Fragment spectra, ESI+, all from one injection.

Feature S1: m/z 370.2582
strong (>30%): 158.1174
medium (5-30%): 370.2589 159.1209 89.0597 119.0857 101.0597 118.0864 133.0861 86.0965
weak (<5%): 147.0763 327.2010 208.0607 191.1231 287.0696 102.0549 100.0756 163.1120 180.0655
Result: Candidate ion formulas, none certain: C20H36NO5+ 0.59. If C20H36NO5+: main product ions: 158.1174 C8H16NO2+, 119.0857 C9H11+, 118.0864 C5H12NO2+, 101.0597 C5H9O2+, 86.0965 C5H12N+. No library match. It comes off at 2.2 min.

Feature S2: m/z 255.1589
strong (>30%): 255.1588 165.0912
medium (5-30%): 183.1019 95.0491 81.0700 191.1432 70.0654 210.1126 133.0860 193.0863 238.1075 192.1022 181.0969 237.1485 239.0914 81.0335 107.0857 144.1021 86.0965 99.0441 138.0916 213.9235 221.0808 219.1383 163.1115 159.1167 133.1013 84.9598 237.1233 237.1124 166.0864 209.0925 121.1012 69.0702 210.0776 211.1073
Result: Neutral losses: H2O to 237.1485, 2 H2O to 219.1383, CH2O2 + H2O to 191.1432. By mass alone: 165.0912 C10H13O2+, 163.1115 C11H15O+, 133.1013 C10H13+, 133.0860 C6H13O3+, 121.1012 C9H13+, 107.0857 C8H11+, 99.0441 C5H7O2+, 95.0491 C6H7O+, 86.0965 C5H12N+, 81.0700 C6H9+, 81.0335 C5H5O+, 70.0654 C4H8N+, 69.0702 C5H9+. Formula: undetermined. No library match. It comes off at 2.2 min.

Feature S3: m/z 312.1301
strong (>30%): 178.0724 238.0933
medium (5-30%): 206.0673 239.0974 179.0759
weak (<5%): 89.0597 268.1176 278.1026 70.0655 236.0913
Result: Ion formula probably C12H18N5O5+. The call may need more than this one scan. Confidence 0.68. It comes off at 2.3 min.
Peak formulas, by exact mass: 89.0597 C4H9O2+ | 178.0724 C7H8N5O+ loss of C5H10O4 | 206.0673 C8H8N5O2+ loss of C4H10O3 | 238.0933 C9H12N5O3+ loss of C3H6O2

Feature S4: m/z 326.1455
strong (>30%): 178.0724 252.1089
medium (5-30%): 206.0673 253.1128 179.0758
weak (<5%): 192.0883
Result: Formula: undetermined. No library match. It comes off at 2.6 min.

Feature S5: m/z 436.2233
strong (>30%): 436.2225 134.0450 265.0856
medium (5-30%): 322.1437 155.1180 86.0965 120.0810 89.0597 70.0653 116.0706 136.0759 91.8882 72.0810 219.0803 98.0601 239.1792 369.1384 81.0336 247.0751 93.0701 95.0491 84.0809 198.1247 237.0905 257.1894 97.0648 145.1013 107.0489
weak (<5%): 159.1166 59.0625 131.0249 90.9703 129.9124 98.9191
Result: By mass alone: 159.1166 C12H15+, 155.1180 C8H15N2O+, 145.1013 C11H13+, 136.0759 C8H10NO+, 120.0810 C8H10N+, 116.0706 C5H10NO2+, 107.0489 C7H7O+, 98.0601 C5H8NO+, 97.0648 C6H9O+, 95.0491 C6H7O+, 93.0701 C7H9+, 89.0597 C4H9O2+, 86.0965 C5H12N+, 84.0809 C5H10N+, 81.0336 C5H5O+, 72.0810 C4H10N+, 70.0653 C4H8N+. Candidate ion formulas, none certain: C25H30N3O4+ 0.17. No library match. It comes off at 2.9 min.

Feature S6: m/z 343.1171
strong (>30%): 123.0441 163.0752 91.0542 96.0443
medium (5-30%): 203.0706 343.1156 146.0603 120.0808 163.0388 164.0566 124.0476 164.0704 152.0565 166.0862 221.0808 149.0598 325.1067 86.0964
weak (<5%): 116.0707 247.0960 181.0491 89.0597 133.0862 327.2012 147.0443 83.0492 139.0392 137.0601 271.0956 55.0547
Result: By mass alone: 164.0566 C6H6N5O+, 123.0441 C7H7O2+, 120.0808 C8H10N+, 96.0443 C5H6NO+, 91.0542 C7H7+, 86.0964 C5H12N+. Formula: undetermined. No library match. It comes off at 3.0 min.

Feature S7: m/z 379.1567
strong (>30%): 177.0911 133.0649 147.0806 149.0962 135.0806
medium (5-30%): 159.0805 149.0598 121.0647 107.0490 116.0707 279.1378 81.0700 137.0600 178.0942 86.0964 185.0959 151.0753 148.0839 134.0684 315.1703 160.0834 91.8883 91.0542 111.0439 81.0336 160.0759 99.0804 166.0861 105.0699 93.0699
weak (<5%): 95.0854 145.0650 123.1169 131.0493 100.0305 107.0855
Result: By mass alone: 149.0962 C10H13O+, 137.0600 C8H9O2+, 135.0806 C9H11O+, 121.0647 C8H9O+, 116.0707 C5H10NO2+, 111.0439 C6H7O2+, 107.0490 C7H7O+, 105.0699 C8H9+, 99.0804 C6H11O+, 93.0699 C7H9+, 91.0542 C7H7+, 86.0964 C5H12N+, 81.0700 C6H9+, 81.0336 C5H5O+. Formula: undetermined. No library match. It comes off at 3.0 min.

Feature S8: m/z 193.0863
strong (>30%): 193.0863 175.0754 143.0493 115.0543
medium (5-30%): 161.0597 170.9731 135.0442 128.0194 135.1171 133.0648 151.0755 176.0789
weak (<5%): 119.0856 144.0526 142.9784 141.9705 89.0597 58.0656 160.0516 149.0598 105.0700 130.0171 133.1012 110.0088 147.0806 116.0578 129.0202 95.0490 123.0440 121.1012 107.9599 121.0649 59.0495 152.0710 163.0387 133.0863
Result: [M+H]+ of C11H12O3, probably Dehydrozingerone, COc1cc(C=CC(C)=O)ccc1O. Likely class: Cinnamic acids and derivatives. Confidence 0.75. It comes off at 3.2 min.
Possible structures for C11H12O3 [M+H]+ (probability): Dehydrozingerone, COc1cc(C=CC(C)=O)ccc1O: 75% | 4-(3-hydroxy-4-methoxyphenyl)but-3-en-2-one, COc1ccc(C=CC(C)=O)cc1O: 3% | not listed: 22%
Peak formulas, by exact mass: 95.0490 C6H7O+ loss of C5H6O2 | 105.0700 C8H9+ loss of C3H4O3 | 115.0543 C9H7+ loss of C2H6O3 | 119.0856 C9H11+ loss of C2H2O3 | 121.1012 C9H13+ loss of C2O3 | 123.0440 C7H7O2+ (*c1ccc(O)c(OC)c1) | 133.0648 C9H9O+ loss of C2H4O2 | 135.0442 C8H7O2+ loss of C3H6O | 143.0493 C10H7O+ loss of CH6O2 | 147.0806 C10H11O+ loss of CH2O2 | 149.0598 C9H9O2+ loss of C2H4O | 151.0755 C9H11O2+ loss of C2H2O | 161.0597 C10H9O2+ loss of CH4O | 175.0754 C11H11O2+ loss of H2O | 193.0863 precursor

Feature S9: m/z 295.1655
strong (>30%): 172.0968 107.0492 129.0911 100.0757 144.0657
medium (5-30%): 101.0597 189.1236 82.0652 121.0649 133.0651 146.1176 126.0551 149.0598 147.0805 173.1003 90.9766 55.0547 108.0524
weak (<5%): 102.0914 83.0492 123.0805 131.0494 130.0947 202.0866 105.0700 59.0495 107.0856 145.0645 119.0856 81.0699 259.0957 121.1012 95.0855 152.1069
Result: By mass alone: 172.0968 C8H14NO3+, 146.1176 C7H16NO2+, 144.0657 C6H10NO3+, 129.0911 C7H13O2+, 126.0551 C6H8NO2+, 121.0649 C8H9O+, 107.0492 C7H7O+, 101.0597 C5H9O2+, 100.0757 C5H10NO+, 82.0652 C5H8N+, 55.0547 C4H7+. Candidate ion formulas, none certain: C15H23N2O4+ 0.24. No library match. It comes off at 3.2 min.

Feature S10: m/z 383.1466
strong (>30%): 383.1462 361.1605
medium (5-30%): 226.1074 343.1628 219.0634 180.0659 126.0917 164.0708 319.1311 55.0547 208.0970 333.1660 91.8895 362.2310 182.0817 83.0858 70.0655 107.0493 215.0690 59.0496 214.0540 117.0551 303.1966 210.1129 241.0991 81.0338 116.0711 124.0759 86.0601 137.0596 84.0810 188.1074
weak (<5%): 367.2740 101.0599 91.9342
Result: Neutral losses: CH2O2 + H2O to 319.1311. By mass alone: 137.0596 C8H9O2+, 126.0917 C7H12NO+, 124.0759 C7H10NO+, 117.0551 C5H9O3+, 116.0711 C5H10NO2+, 107.0493 C7H7O+, 101.0599 C5H9O2+, 86.0601 C4H8NO+, 84.0810 C5H10N+, 83.0858 C6H11+, 81.0338 C5H5O+, 70.0655 C4H8N+, 59.0496 C3H7O+. Formula: undetermined. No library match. It comes off at 3.3 min.

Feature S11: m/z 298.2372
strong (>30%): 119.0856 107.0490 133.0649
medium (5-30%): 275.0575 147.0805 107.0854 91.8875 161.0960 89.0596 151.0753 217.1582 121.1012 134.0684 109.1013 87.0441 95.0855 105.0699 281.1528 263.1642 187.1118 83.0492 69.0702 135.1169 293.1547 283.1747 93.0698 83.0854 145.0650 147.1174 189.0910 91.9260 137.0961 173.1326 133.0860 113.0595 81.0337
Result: Ion formula probably C17H32NO3+. Confidence 0.81. It comes off at 3.4 min.
Peak formulas, by exact mass: 69.0702 C5H9+ | 81.0337 C5H5O+ | 83.0492 C5H7O+ | 83.0854 C6H11+ | 87.0441 C4H7O2+ | 93.0698 C7H9+ | 95.0855 C7H11+ | 105.0699 C8H9+ loss of C9H23NO3 | 107.0490 C7H7O+ loss of C10H25NO2 | 107.0854 C8H11+ loss of C9H21NO3 | 109.1013 C8H13+ loss of C9H19NO3 | 113.0595 C6H9O2+ loss of C11H23NO | 119.0856 C9H11+ loss of C8H21NO3 | 121.1012 C9H13+ loss of C8H19NO3 | 133.0649 C9H9O+ loss of C8H23NO2 | 135.1169 C10H15+ loss of C7H17NO3 | 137.0961 C9H13O+ loss of C8H19NO2 | 145.0650 C10H9O+ loss of C7H23NO2 | 147.0805 C10H11O+ loss of C7H21NO2 | 147.1174 C11H15+ loss of C6H17NO3 | 151.0753 C9H11O2+ loss of C8H21NO | 161.0960 C11H13O+ loss of C6H19NO2 | 217.1582 C15H21O+ loss of C2H11NO2

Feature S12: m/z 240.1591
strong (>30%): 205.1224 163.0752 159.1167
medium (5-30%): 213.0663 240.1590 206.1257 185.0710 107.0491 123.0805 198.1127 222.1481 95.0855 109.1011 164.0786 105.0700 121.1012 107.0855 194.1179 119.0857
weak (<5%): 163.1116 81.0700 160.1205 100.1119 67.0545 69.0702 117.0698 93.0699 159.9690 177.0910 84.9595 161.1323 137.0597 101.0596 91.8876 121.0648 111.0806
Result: [M+NH4]+ of C13H18O3, probably 2-Hydroxyibuprofen, CC(C(=O)O)c1ccc(CC(C)(C)O)cc1. Likely class: Phenylpropanoic acids. Confidence 0.78. It comes off at 3.4 min.
Possible structures for C13H18O3 [M+NH4]+ (probability): 2-Hydroxyibuprofen, CC(C(=O)O)c1ccc(CC(C)(C)O)cc1: 78% | not listed: 22%
Peak formulas, by exact mass: 67.0545 C5H7+ loss of C8H15NO3 | 69.0702 C5H9+ loss of C8H13NO3 | 81.0700 C6H9+ loss of C7H13NO3 | 93.0699 C7H9+ loss of C6H13NO3 | 95.0855 C7H11+ loss of C6H11NO3 | 105.0700 C8H9+ loss of C5H13NO3 | 107.0491 C7H7O+ loss of C6H15NO2 | 107.0855 C8H11+ loss of C5H11NO3 | 109.1011 C8H13+ loss of C5H9NO3 | 117.0698 C9H9+ loss of C4H13NO3 | 119.0857 C9H11+ loss of C4H11NO3 | 121.1012 C9H13+ loss of C4H9NO3 | 123.0805 C8H11O+ loss of C5H11NO2 | 159.1167 C12H15+ loss of CH7NO3 | 163.0752 C10H11O2+ (*Cc1ccc(C(C)C(=O)O)cc1) | 163.1116 C11H15O+ loss of C2H7NO2 | 194.1179 C11H16NO2+ loss of C2H6O | 198.1127 C10H16NO3+ loss of C3H6 | 205.1224 C13H17O2+ loss of H2O + NH3 | 222.1481 C13H20NO2+ loss of H2O | 240.1590 precursor

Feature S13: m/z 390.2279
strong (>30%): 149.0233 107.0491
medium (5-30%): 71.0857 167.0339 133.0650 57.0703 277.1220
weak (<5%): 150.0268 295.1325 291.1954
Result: Ion formula probably C22H32NO5+. Confidence 0.72. It comes off at 3.4 min.
Peak formulas, by exact mass: 57.0703 C4H9+ | 71.0857 C5H11+ | 107.0491 C7H7O+ | 133.0650 C9H9O+ | 149.0233 C8H5O3+ | 167.0339 C8H7O4+ | 277.1220 C19H17O2+ loss of C3H15NO3

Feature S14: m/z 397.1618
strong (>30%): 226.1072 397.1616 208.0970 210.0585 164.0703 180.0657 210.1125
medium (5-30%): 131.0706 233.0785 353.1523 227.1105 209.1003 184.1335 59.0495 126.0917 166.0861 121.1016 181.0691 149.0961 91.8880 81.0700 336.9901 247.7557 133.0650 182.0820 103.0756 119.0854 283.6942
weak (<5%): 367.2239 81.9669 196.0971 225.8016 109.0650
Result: Ion formula probably C18H30KO7+. Another ion of the same compound would help confirm this. Some main peaks are unassigned, so the spectrum may be mixed. It comes off at 3.5 min.

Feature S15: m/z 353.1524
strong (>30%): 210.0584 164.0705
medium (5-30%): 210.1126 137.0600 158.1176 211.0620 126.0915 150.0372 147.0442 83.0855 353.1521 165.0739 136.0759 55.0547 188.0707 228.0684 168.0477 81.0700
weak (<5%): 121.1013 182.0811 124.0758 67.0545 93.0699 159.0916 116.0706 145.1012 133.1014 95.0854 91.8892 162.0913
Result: By mass alone: 158.1176 C8H16NO2+, 137.0600 C8H9O2+, 136.0759 C8H10NO+, 126.0915 C7H12NO+, 83.0855 C6H11+, 81.0700 C6H9+, 55.0547 C4H7+. Candidate ion formulas, none certain: C17H25N2O4S+ 0.44. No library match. It comes off at 3.5 min.

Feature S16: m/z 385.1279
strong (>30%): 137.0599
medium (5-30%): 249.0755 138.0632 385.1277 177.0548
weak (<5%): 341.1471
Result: C21H21O7+; most likely C21H20O7 as [M+H]+. No structure assigned. Confidence 0.72. It comes off at 3.6 min.
Peak formulas, by exact mass: 137.0599 C8H9O2+ | 177.0548 C10H9O3+ | 249.0755 C13H13O5+ loss of C8H8O2 | 385.1277 precursor

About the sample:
Species: Homo sapiens
Mass spectrometer: Q Exactive
Preparation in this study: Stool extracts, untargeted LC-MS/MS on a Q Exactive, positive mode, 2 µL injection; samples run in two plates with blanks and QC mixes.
Method: positive mode, Q Exactive
Clinical group: schizophrenia
Material: stool
Project: Schizophrenia and aging study
